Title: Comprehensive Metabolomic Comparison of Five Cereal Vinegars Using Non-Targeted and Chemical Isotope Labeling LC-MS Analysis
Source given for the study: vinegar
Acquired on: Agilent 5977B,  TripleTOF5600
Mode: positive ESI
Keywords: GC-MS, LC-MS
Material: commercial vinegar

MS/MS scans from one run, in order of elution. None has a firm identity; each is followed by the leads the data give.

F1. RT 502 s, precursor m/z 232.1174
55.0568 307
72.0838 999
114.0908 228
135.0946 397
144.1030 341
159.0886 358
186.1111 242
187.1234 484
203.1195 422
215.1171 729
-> Best ion formula, uncertain: C10H18NO5+. Some main peaks are unassigned, so the spectrum may be mixed.

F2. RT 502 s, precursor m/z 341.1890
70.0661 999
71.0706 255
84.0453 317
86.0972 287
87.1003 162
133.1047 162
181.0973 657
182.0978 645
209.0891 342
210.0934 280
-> Ion formula C16H26N3O5+; adduct and structure open. What was isolated is the M+1 isotope of that ion.

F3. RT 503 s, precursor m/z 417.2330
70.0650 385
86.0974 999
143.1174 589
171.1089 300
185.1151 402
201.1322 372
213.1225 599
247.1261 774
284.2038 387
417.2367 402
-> Fragments with one fitting formula: 86.0974 C5H12N+, 70.0650 C4H8N+. Often a marker: 86.0974 (leucine or isoleucine immonium), 70.0650 (proline immonium); isomers are possible. No confident formula. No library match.

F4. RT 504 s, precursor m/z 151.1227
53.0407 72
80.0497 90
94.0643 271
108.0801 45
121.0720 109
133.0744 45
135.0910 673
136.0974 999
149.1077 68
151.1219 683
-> Fragments with one fitting formula: 136.0974 C5H14NO3+, 80.0497 C5H6N+. No confident formula. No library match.

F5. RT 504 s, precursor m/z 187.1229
115.0550 189 C9H7+
128.0611 260 C10H8+•
130.0658 154 C9H8N+
142.0662 185 C10H8N+
143.0737 999 C10H9N+•
154.0649 368
155.0733 250 C11H9N+•
158.0968 621 C11H12N+
168.0807 232
170.0972 436 C12H12N+
-> Tentatively Tetrahydroharman, CC1NCCc2c1[nH]c1ccccc21 (C12H14N2, [M+H]+).
Possible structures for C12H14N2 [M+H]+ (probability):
- Tetrahydroharman, CC1NCCc2c1[nH]c1ccccc21: 0.61
- 1-methyl-2,3,4,5-tetrahydro-1H-pyrido[4,3-b]indole, CC1NCCc2[nH]c3ccccc3c21: 0.06
- not listed: 0.33

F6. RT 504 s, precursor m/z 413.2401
70.0678 761
86.0993 460
158.0987 601
167.0797 942
170.0944 612
185.0924 700 C8H13N2O3+
187.1256 703
229.1587 480 C16H21O+
280.1645 962 C14H22N3O3+
298.1745 999 C14H24N3O4+
-> C19H33N4O6+; most likely C19H32N4O6 as [M+H]+. No structure assigned. A better scan would help confirm this.

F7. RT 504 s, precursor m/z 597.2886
70.0666 91
195.0772 71 C9H11N2O3+
229.1538 999 C11H21N2O3+
240.0979 75 C10H14N3O4+
241.0829 73
358.1989 74
369.1406 236 C15H21N4O7+
466.2003 153 C25H28N3O6+
551.2750 95
597.2834 182 C26H41N6O10+ precursor
-> C26H41N6O10+; most likely C26H40N6O10 as [M+H]+. No structure assigned.
Possible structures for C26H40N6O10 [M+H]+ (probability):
- CCC(C)C(NC(=O)C1CCCN1C(=O)C(CCC(N)=O)NC(=O)C(CCC(=O)O)NC(=O)C1CCC(=O)N1)C(=O)O (in silico): 0.11
- CC(C)CC(NC(=O)C1CCCN1C(=O)C(CCC(N)=O)NC(=O)C(CCC(=O)O)NC(=O)C1CCC(=O)N1)C(=O)O (in silico): 0.03
- not listed: 0.86

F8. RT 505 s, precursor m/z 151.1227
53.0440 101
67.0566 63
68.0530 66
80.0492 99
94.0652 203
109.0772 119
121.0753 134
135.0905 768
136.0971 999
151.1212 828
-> Fragments with one fitting formula: 109.0772 C6H9N2+, 94.0652 C6H8N+, 80.0492 C5H6N+. No confident formula. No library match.

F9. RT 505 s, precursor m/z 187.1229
115.0547 210 C9H7+
128.0599 310
130.0659 206 C9H8N+
142.0658 230 C10H8N+
143.0738 999 C10H9N+•
154.0653 447
155.0737 266 C11H9N+•
158.0965 472 C11H12N+
168.0814 273
170.0964 310 C12H12N+
-> Tentatively Tetrahydroharman, CC1NCCc2c1[nH]c1ccccc21 (C12H14N2, [M+H]+).
Possible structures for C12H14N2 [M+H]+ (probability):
- Tetrahydroharman, CC1NCCc2c1[nH]c1ccccc21: 0.61
- 1-methyl-2,3,4,5-tetrahydro-1H-pyrido[4,3-b]indole, CC1NCCc2[nH]c3ccccc3c21: 0.06
- not listed: 0.33

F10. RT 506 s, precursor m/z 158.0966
77.0396 97 C6H5+
89.0394 171 C7H5+
115.0537 500 C9H7+
116.0604 114
117.0565 186 C8H7N+•
128.0486 226 C9H6N+
130.0640 149 C9H8N+
142.0646 363 C10H8N+
143.0714 999
158.0949 323 C11H12N+ precursor
-> C11H12N+; most likely C11H11N as [M+H]+. No structure assigned.

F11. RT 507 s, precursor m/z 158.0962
77.0401 100
89.0399 164
115.0548 532 C9H7+
116.0626 114 C9H8+•
117.0579 205 C8H7N+•
128.0503 218 C9H6N+
130.0654 185 C9H8N+
142.0654 369 C10H8N+
143.0730 999 C10H9N+•
158.0964 352 C11H12N+ precursor
-> C11H12N+; most likely C11H11N as [M+H]+. No structure assigned.

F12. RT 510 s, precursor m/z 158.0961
77.0409 100
89.0399 158
115.0548 555 C9H7+
116.0627 122 C9H8+•
117.0582 231 C8H7N+•
128.0498 235 C9H6N+
130.0659 176 C9H8N+
142.0648 377 C10H8N+
143.0728 999 C10H9N+•
158.0962 348 C11H12N+ precursor
-> C11H12N+; most likely C11H11N as [M+H]+. No structure assigned.

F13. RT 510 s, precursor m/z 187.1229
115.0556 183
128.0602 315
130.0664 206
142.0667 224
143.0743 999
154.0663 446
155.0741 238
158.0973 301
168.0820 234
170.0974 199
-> Ion formula C12H15N2+; adduct and structure open.

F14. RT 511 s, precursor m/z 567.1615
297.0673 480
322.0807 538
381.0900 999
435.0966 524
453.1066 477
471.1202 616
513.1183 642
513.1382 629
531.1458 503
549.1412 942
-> Best ion formula, uncertain: C26H29O14+. What was isolated is the M+2 isotope of that ion.

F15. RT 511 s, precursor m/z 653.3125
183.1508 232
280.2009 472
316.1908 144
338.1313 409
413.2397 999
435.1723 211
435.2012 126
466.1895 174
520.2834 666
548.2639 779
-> No confident formula. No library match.

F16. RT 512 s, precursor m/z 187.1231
115.0552 231 C9H7+
128.0602 403
130.0656 249 C9H8N+
142.0664 291 C10H8N+
143.0736 999 C10H9N+•
154.0657 557
155.0739 302 C11H9N+•
158.0967 411 C11H12N+
168.0812 291
170.0967 273 C12H12N+
-> Tentatively Tetrahydroharman, CC1NCCc2c1[nH]c1ccccc21 (C12H14N2, [M+H]+).
Possible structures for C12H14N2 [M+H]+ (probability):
- Tetrahydroharman, CC1NCCc2c1[nH]c1ccccc21: 0.60
- 1-methyl-2,3,4,5-tetrahydro-1H-pyrido[4,3-b]indole, CC1NCCc2[nH]c3ccccc3c21: 0.06
- not listed: 0.34

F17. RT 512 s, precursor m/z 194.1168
77.0387 378 C6H5+
91.0529 76
93.0693 71 C7H9+
102.0469 97
103.0540 689 C8H7+
107.0487 129 C7H7O+
119.0727 70
120.0806 999 C8H10N+
134.8889 96
135.0453 133 C8H7O2+
-> Tentatively Ethyl L-phenylalanate, CCOC(=O)C(N)Cc1ccccc1 (C11H15NO2, [M+H]+).
Possible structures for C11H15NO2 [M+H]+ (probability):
- Ethyl L-phenylalanate, CCOC(=O)C(N)Cc1ccccc1: 0.59
- not listed: 0.41

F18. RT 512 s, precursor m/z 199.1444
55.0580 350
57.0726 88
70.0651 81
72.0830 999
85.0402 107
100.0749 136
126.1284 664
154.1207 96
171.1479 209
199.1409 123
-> Ion formula C10H19N2O2+; adduct and structure open. A better scan would help confirm this.

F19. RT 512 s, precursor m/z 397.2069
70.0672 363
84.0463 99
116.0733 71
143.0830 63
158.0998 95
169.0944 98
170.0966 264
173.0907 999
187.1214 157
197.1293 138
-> Best ion formula, uncertain: C18H29N4O6+. This spectrum alone may not be enough to confirm it.

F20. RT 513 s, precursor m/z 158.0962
77.0397 92 C6H5+
89.0382 165 C7H5+
115.0536 501 C9H7+
116.0604 107
117.0561 183 C8H7N+•
128.0487 232 C9H6N+
130.0639 153
142.0643 351 C10H8N+
143.0718 999 C10H9N+•
158.0954 299 C11H12N+ precursor
-> C11H12N+; most likely C11H11N as [M+H]+. No structure assigned.

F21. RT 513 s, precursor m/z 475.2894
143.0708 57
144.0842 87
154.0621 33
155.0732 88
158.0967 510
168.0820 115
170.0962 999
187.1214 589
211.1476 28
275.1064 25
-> Fragments with one fitting formula: 170.0962 C12H12N+, 158.0967 C11H12N+. No confident formula. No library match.

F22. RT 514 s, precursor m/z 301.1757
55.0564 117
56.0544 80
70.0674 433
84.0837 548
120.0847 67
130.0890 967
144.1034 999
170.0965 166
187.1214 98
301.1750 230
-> Best ion formula, uncertain: C14H25N2O5+. This spectrum alone may not be enough to confirm it. Some main peaks are unassigned, so the spectrum may be mixed.

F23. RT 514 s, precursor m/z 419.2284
70.0685 152
116.0714 275 C5H10NO2+
120.0834 367
170.1000 326
173.0910 999 C7H13N2O3+
187.1202 234
219.1486 300 C13H19N2O+
304.1618 289
322.1183 153
327.1335 232 C18H19N2O4+
-> C21H31N4O5+; most likely C21H30N4O5 as [M+H]+. No structure assigned.

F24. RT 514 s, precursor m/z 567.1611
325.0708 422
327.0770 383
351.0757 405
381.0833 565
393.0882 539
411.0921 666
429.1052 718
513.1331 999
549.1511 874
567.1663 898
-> Losses from the precursor: H2O to 549.1511, 3 H2O to 513.1331. No confident formula. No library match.

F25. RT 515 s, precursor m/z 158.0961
77.0403 84
89.0395 168 C7H5+
115.0544 482 C9H7+
116.0611 96
117.0572 171 C8H7N+•
128.0494 211 C9H6N+
130.0643 134 C9H8N+
142.0640 311 C10H8N+
143.0721 999 C10H9N+•
158.0954 277 C11H12N+ precursor
-> C11H12N+; most likely C11H11N as [M+H]+. No structure assigned.

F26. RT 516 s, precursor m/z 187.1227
115.0548 215 C9H7+
128.0589 355
130.0644 228 C9H8N+
142.0656 265 C10H8N+
143.0731 999 C10H9N+•
154.0649 475
155.0720 306 C11H9N+•
158.0953 508 C11H12N+
168.0799 284
170.0955 315 C12H12N+
-> Tentatively Tetrahydroharman, CC1NCCc2c1[nH]c1ccccc21 (C12H14N2, [M+H]+).
Possible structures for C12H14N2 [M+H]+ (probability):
- Tetrahydroharman, CC1NCCc2c1[nH]c1ccccc21: 0.61
- 1-methyl-2,3,4,5-tetrahydro-1H-pyrido[4,3-b]indole, CC1NCCc2[nH]c3ccccc3c21: 0.06
- not listed: 0.33

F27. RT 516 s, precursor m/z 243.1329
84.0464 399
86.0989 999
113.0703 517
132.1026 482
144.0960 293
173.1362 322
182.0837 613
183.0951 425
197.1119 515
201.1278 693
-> Ion formula C11H19N2O4+; adduct and structure open. A better scan would help confirm this. Some main peaks are unassigned, so the spectrum may be mixed.

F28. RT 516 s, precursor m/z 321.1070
130.0653 897 C9H8N+
132.0838 263
158.0917 259
178.0861 275 C10H12NO2+
187.0845 999
187.1218 376 C12H15N2+
188.0730 377
215.0740 453
233.0929 507 C12H13N2O3+
303.0960 911 C15H15N2O5+
-> C15H17N2O6+; most likely C15H16N2O6 as [M+H]+. No structure assigned. A better scan would help confirm this.

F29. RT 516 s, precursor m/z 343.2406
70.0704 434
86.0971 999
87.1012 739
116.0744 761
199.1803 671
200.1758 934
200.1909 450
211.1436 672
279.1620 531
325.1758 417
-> Fragments with one fitting formula: 86.0971 C5H12N+. Often a marker: 86.0971 (leucine or isoleucine immonium); isomers are possible. No confident formula. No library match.

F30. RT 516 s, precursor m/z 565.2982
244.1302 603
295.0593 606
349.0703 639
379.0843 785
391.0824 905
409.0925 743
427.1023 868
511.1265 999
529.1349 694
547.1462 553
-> Best ion formula, uncertain: C26H41N6O8+. This spectrum alone may not be enough to confirm it. Some main peaks are unassigned, so the spectrum may be mixed.

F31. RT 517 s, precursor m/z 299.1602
84.0437 126 C4H6NO+
126.0924 381 C7H12NO+
154.0874 999 C8H12NO2+
204.9942 90
209.1032 110 C11H15NO3+•
250.9851 370
253.1653 251
281.0517 233
283.0430 128
283.0581 277
-> C14H23N2O5+; most likely C14H22N2O5 as [M+H]+. No structure assigned. A better scan would help confirm this.

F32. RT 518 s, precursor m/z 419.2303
116.0724 457
120.0809 564 C8H10N+
149.0243 196 C8H5O3+
158.0921 233 C6H12N3O2+
159.1049 203 C11H13N+•
170.0975 327 C12H12N+
171.0995 322
173.0917 999 C7H13N2O3+
187.1225 233 C12H15N2+
219.1471 282
-> C21H31N4O5+; most likely C21H30N4O5 as [M+H]+. No structure assigned. A better scan would help confirm this.

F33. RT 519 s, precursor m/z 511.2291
70.0678 67
110.0728 56
156.0774 146 C6H10N3O2+
170.1028 38 C6H12N5O+
187.1313 40
235.1176 112
253.1293 200 C11H17N4O3+
449.1593 47 C22H21N6O5+
493.1848 114
511.2282 999 C25H31N6O6+ precursor
-> Best ion formula, uncertain: C25H31N6O6+.
Possible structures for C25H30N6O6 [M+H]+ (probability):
- C=C(NC(C)=O)C(=O)NC(Cc1ccccc1)C(=O)N1CCCC1C(=O)NC(Cc1cnc[nH]1)C(=O)O (in silico): 0.11
- not listed: 0.89

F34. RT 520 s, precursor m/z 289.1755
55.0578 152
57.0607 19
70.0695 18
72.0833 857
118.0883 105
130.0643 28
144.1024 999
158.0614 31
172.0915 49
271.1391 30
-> Ion formula C13H25N2O5+; adduct and structure open. Another ion of the same compound would help confirm this. Some main peaks are unassigned, so the spectrum may be mixed.
